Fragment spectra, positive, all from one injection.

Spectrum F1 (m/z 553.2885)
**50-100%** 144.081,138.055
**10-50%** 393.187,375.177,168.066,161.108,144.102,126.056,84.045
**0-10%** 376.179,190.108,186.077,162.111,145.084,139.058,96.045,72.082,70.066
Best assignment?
Fragments with one fitting formula: 168.066 C8H10NO3+, 161.108 C10H13N2+, 144.102 C7H14NO2+, 144.081 C10H10N+, 138.055 C7H8NO2+, 126.056 C6H8NO2+, 84.045 C4H6NO+. RT 304 s.

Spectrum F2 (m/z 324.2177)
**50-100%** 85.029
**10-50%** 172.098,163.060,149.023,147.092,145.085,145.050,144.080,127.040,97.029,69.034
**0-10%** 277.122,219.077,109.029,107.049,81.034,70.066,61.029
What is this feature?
Candidate ion formulas, none certain: C18H30NO4+ 0.68. Assuming C18H30NO4+: fragment formulas: 172.098 C8H14NO3+, 149.023 C8H5O3+, 145.050 C6H9O4+, 127.040 C6H7O3+, 109.029 C6H5O2+, 107.049 C7H7O+, 97.029 C5H5O2+, 85.029 C4H5O2+, 81.034 C5H5O+, 70.066 C4H8N+, 69.034 C4H5O+, 61.029 C2H5O2+. RT 304 s.

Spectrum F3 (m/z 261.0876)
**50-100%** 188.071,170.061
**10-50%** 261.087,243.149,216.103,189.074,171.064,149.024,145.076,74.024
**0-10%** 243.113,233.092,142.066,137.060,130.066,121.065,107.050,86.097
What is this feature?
Likely formula C13H12N2O4 ([M+H]+, ion C13H13N2O4+). RT 305 s.
Ranked candidates for C13H12N2O4 [M+H]+: O=C(O)C1Cc2c([nH]c3ccccc23)C(C(=O)O)N1 0.10; something else 0.90
Assigned peaks: 74.024 = C2H4NO2+; 107.050 = C7H7O+; 137.060 = C8H9O2+; 142.066 = C10H8N+; 145.076 = C9H9N2+; 149.024 = C8H5O3+; 170.061 = C11H8NO+ loss of C2H5NO3; 188.071 = C11H10NO2+ loss of C2H3NO2; 261.087 = precursor

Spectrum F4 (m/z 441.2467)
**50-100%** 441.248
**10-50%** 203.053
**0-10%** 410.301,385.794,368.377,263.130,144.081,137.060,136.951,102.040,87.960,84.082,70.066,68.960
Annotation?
Fragments with one fitting formula: 137.060 C8H9O2+, 84.082 C5H10N+, 70.066 C4H8N+. RT 305 s.

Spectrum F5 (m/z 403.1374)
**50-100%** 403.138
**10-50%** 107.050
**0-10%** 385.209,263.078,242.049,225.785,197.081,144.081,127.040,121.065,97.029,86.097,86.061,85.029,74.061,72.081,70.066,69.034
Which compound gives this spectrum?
Fragments with one fitting formula: 144.081 C10H10N+, 127.040 C6H7O3+, 121.065 C8H9O+, 107.050 C7H7O+, 97.029 C5H5O2+, 86.097 C5H12N+, 86.061 C4H8NO+, 85.029 C4H5O2+, 74.061 C3H8NO+, 72.081 C4H10N+, 70.066 C4H8N+, 69.034 C4H5O+. RT 306 s.

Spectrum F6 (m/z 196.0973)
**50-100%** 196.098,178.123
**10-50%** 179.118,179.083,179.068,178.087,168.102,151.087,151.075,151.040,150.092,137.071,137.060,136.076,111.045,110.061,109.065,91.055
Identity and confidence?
The ion is C10H14NO3+. RT 306 s.
Assigned peaks: 91.055 = C7H7+; 109.065 = C7H9O+ loss of C3H5NO2; 110.061 = C6H8NO+ loss of C4H6O2; 111.045 = C6H7O2+ loss of C4H7NO; 136.076 = C8H10NO+ loss of C2H4O2; 137.060 = C8H9O2+ loss of C2H5NO; 150.092 = C9H12NO+ loss of CH2O2; 151.040 = C8H7O3+ loss of C2H7N; 151.075 = C9H11O2+ loss of CH3NO; 168.102 = C9H14NO2+ loss of CO; 178.087 = C10H12NO2+ loss of H2O; 196.098 = precursor

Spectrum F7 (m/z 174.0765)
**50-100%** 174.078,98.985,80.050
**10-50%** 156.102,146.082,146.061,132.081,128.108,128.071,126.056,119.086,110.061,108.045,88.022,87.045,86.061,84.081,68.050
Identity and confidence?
Ion formula probably C7H12NO4+. RT 307 s.
Assigned peaks: 68.050 = C4H6N+; 80.050 = C5H6N+ loss of C2H6O4; 84.081 = C5H10N+ loss of C2H2O4; 86.061 = C4H8NO+ loss of C3H4O3; 87.045 = C4H7O2+ loss of C3H5NO2; 108.045 = C6H6NO+ loss of CH6O3; 110.061 = C6H8NO+ loss of CH2O2 + H2O; 126.056 = C6H8NO2+ loss of CH4O2; 128.071 = C6H10NO2+ loss of CH2O2; 146.082 = C6H12NO3+ loss of CO; 174.078 = precursor

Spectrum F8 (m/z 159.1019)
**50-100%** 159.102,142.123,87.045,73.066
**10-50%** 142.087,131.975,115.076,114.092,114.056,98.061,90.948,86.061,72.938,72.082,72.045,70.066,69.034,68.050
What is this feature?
Fragments with one fitting formula: 115.076 C6H11O2+, 114.092 C6H12NO+, 114.056 C5H8NO2+, 98.061 C5H8NO+, 87.045 C4H7O2+, 86.061 C4H8NO+, 73.066 C4H9O+, 69.034 C4H5O+. RT 308 s.

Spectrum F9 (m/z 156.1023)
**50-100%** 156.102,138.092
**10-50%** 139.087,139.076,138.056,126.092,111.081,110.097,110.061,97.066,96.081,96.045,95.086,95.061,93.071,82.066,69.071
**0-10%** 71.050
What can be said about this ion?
The ion is C8H14NO2+. This scan alone may not settle the call. RT 308 s.
Assigned peaks: 69.071 = C5H9+ loss of C3H5NO2; 71.050 = C4H7O+ loss of C4H7NO; 82.066 = C5H8N+ loss of C3H6O2; 93.071 = C7H9+ loss of CH5NO2; 95.086 = C7H11+ loss of CH3NO2; 96.045 = C5H6NO+ loss of C3H8O; 96.081 = C6H10N+ loss of C2H4O2; 97.066 = C6H9O+ loss of C2H5NO; 110.061 = C6H8NO+ loss of C2H6O; 110.097 = C7H12N+ loss of CH2O2; 111.081 = C7H11O+ loss of CH3NO; 126.092 = C7H12NO+ loss of CH2O; 138.092 = C8H12NO+ loss of H2O; 139.076 = C8H11O2+ loss of NH3; 156.102 = precursor

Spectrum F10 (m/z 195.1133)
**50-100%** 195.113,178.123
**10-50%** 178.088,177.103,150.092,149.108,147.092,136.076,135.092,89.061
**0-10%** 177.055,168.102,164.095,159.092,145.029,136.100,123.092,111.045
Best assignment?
The ion is C10H15N2O2+. RT 308 s.

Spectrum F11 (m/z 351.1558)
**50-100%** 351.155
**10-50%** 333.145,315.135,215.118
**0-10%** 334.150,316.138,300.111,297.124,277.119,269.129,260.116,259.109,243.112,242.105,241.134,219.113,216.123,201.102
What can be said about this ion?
Likely formula C17H22N2O6 ([M+H]+, ion C17H23N2O6+). RT 308 s.
Assigned peaks: 201.102 = C12H13N2O+; 215.118 = C13H15N2O+; 219.113 = C12H15N2O2+; 241.134 = C15H17N2O+; 242.105 = C14H14N2O2+•; 243.112 = C11H17NO5+•; 259.109 = C14H15N2O3+ loss of C3H8O3; 269.129 = C16H17N2O2+ loss of CH6O4; 277.119 = C14H17N2O4+ loss of C3H6O2; 297.124 = C17H17N2O3+ loss of 3 H2O; 315.135 = C17H19N2O4+ loss of 2 H2O; 351.155 = precursor

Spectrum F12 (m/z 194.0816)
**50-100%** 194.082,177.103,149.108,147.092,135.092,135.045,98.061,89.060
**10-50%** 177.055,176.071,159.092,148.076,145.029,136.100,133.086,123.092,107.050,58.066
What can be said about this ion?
The ion is C10H12NO3+. RT 308 s.

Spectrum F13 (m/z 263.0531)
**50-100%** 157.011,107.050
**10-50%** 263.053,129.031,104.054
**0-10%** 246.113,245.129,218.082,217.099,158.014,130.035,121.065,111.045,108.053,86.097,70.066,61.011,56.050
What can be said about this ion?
Ion formula probably C11H12NaO6+. RT 309 s.
Assigned peaks: 107.050 = C7H7O+; 111.045 = C6H7O2+; 121.065 = C8H9O+; 129.031 = C7H6NaO+; 157.011 = C4H6NaO5+; 263.053 = precursor

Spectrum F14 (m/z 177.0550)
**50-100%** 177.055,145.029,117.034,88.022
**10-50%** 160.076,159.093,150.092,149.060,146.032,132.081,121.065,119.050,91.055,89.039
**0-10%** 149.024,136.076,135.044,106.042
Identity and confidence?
Likely formula C10H8O3 ([M+H]+, ion C10H9O3+). RT 309 s.
Assigned peaks: 89.039 = C7H5+ loss of C3H4O3; 91.055 = C7H7+ loss of C3H2O3; 117.034 = C8H5O+ loss of C2H4O2; 119.050 = C8H7O+ loss of C2H2O2; 121.065 = C8H9O+ loss of C2O2; 135.044 = C8H7O2+ loss of C2H2O; 145.029 = C9H5O2+ loss of CH4O; 149.024 = C8H5O3+ loss of C2H4; 149.060 = C9H9O2+ loss of CO; 177.055 = precursor

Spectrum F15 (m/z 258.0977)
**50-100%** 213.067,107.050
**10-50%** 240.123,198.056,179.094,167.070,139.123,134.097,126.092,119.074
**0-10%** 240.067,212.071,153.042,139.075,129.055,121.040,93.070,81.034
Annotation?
Ion formula probably C11H16NO6+. Another ion of the same compound would help confirm this. RT 310 s.
Assigned peaks: 81.034 = C5H5O+; 93.070 = C7H9+; 107.050 = C7H7O+; 129.055 = C6H9O3+; 139.075 = C8H11O2+; 167.070 = C9H11O3+ loss of C2H5NO3; 179.094 = C10H13NO2+•

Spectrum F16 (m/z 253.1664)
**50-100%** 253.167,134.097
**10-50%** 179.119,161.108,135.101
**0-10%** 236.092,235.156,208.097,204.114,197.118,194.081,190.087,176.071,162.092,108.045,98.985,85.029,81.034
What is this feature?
Candidate ion formulas, none certain: C12H21N4O2+ 0.88. If right, neutral C12H20N4O2, [M+H]+. Assuming C12H21N4O2+: fragment formulas: 235.156 C12H19N4O+, 204.114 C11H14N3O+, 179.119 C10H15N2O+, 162.092 C10H12NO+, 161.108 C10H13N2+, 134.097 C9H12N+, 108.045 C6H6NO+, 85.029 C4H5O2+, 81.034 C5H5O+. RT 310 s.

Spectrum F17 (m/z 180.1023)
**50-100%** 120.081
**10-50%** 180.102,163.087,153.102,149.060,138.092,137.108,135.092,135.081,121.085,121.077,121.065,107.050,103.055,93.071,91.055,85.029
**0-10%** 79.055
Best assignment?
Likely formula C10H13NO2 ([M+H]+, ion C10H14NO2+). RT 310 s.
Assigned peaks: 79.055 = C6H7+; 85.029 = C4H5O2+ loss of C6H9N; 91.055 = C7H7+ loss of C3H7NO2; 93.071 = C7H9+ loss of C3H5NO2; 103.055 = C8H7+ loss of C2H7NO2; 107.050 = C7H7O+ loss of C3H7NO; 120.081 = C8H10N+ loss of C2H4O2; 121.065 = C8H9O+ loss of C2H5NO; 135.081 = C9H11O+ loss of CH3NO; 138.092 = C8H12NO+ loss of C2H2O; 149.060 = C9H9O2+ loss of CH5N; 180.102 = precursor

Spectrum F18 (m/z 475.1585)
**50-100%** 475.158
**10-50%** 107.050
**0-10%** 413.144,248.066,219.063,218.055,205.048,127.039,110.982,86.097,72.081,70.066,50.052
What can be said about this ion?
Fragments with one fitting formula: 127.039 C6H7O3+, 107.050 C7H7O+, 86.097 C5H12N+, 72.081 C4H10N+, 70.066 C4H8N+. RT 311 s.

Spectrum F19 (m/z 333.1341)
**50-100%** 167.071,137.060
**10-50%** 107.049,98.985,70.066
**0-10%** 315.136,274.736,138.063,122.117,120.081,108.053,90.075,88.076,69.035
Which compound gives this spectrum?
Possibly a dimer of the ion at 167.071. Fragments with one fitting formula: 120.081 C8H10N+, 107.049 C7H7O+, 88.076 C4H10NO+, 70.066 C4H8N+. Candidate ion formulas, none certain: C10H27N2O6P2+ 0.43. RT 312 s.

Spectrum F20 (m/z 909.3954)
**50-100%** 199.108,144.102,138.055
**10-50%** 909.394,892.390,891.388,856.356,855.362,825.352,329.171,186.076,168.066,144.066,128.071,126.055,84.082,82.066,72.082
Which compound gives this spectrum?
Neutral losses: H2O to 891.388. Fragments with one fitting formula: 144.102 C7H14NO2+, 144.066 C6H10NO3+, 138.055 C7H8NO2+, 128.071 C6H10NO2+, 126.055 C6H8NO2+, 84.082 C5H10N+, 82.066 C5H8N+, 72.082 C4H10N+. RT 313 s.

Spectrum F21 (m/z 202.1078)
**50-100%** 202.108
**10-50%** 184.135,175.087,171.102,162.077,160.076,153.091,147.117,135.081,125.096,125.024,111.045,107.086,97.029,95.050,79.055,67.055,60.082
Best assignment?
Ion formula probably C9H16NO4+. This scan alone may not settle the call. RT 313 s.
Assigned peaks: 60.082 = C3H10N+; 67.055 = C5H7+; 79.055 = C6H7+; 95.050 = C6H7O+; 97.029 = C5H5O2+; 107.086 = C8H11+ loss of CH5NO4; 111.045 = C6H7O2+ loss of C3H9NO2; 125.024 = C6H5O3+ loss of C3H11NO; 125.096 = C8H13O+ loss of CH3NO3; 162.077 = C6H12NO4+ loss of C3H4; 202.108 = precursor

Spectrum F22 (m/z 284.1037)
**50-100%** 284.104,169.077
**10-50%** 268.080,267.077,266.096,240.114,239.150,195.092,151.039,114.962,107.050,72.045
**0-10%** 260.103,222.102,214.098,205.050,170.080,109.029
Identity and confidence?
Likely formula C15H13N3O3 ([M+H]+, ion C15H14N3O3+). RT 313 s.
Assigned peaks: 72.045 = C3H6NO+; 107.050 = C7H7O+; 109.029 = C6H5O2+; 151.039 = C8H7O3+; 169.077 = C11H9N2+; 195.092 = C13H11N2+ loss of C2H3NO3; 214.098 = C12H12N3O+ loss of C3H2O2; 240.114 = C14H14N3O+ loss of CO2; 284.104 = precursor

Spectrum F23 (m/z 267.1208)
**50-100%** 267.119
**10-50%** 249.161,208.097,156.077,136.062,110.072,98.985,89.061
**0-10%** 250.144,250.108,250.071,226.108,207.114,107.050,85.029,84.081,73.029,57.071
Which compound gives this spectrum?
Fragments with one fitting formula: 156.077 C6H10N3O2+, 136.062 C5H6N5+, 110.072 C5H8N3+, 89.061 C4H9O2+, 85.029 C4H5O2+, 84.081 C5H10N+, 73.029 C3H5O2+, 57.071 C4H9+. RT 313 s.

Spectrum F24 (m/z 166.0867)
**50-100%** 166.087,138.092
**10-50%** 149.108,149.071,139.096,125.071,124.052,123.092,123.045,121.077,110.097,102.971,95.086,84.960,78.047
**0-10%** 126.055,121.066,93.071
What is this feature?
Ion formula probably C9H12NO2+. RT 314 s.
Assigned peaks: 78.047 = C6H6+•; 93.071 = C7H9+ loss of C2H3NO2; 95.086 = C7H11+ loss of C2HNO2; 110.097 = C7H12N+ loss of C2O2; 121.066 = C8H9O+ loss of CH3NO; 123.045 = C7H7O2+ loss of C2H5N; 124.052 = C7H8O2+•; 126.055 = C6H8NO2+ loss of C3H4; 138.092 = C8H12NO+ loss of CO; 166.087 = precursor

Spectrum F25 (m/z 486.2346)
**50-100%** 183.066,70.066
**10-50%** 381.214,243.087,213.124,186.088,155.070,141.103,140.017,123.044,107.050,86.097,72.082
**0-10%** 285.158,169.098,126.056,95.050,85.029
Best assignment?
Fragments with one fitting formula: 169.098 C8H13N2O2+, 141.103 C7H13N2O+, 126.056 C6H8NO2+, 123.044 C7H7O2+, 107.050 C7H7O+, 95.050 C6H7O+, 86.097 C5H12N+, 85.029 C4H5O2+, 72.082 C4H10N+, 70.066 C4H8N+. RT 314 s.

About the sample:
Sample origin: Cyrtopodium glutiniferum
Instrument: Q Exactive Plus
Preparation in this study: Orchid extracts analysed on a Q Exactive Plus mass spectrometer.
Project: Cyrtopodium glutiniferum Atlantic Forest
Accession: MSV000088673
